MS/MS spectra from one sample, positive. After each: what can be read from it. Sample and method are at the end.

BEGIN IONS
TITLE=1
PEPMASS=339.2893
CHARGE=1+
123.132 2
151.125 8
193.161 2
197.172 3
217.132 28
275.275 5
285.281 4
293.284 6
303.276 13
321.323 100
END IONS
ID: Composition C21H39O3+; not identified further. A better scan would help confirm this. Some main peaks are unassigned, so the spectrum may be mixed. Retention 15.4 min.

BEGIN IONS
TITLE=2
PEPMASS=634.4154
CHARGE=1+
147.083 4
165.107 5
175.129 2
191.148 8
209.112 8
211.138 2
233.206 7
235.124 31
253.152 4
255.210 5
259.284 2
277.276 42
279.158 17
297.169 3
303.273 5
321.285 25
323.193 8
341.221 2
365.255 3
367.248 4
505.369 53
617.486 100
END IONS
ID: Composition C32H60NO11+; not identified further. A better scan would help confirm this. Some main peaks are unassigned, so the spectrum may be mixed. Retention 15.3 min.

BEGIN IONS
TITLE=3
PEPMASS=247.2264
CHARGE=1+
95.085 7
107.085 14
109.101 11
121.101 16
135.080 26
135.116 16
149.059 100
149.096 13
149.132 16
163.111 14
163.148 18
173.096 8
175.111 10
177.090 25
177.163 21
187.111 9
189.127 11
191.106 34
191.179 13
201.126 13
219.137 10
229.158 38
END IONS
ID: Tentative composition C14H31O3+. This spectrum alone may not be enough to confirm it. Retention 15.5 min.

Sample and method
Organism or sample type: Homo sapiens
Mass spectrometer: LTQ Orbitrap Velos
Preparation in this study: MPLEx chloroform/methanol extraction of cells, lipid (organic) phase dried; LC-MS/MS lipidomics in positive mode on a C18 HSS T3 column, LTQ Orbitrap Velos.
Material: primary lung fibroblasts
Time: 36 h
Treatment: icMERS-CoV infection
Method: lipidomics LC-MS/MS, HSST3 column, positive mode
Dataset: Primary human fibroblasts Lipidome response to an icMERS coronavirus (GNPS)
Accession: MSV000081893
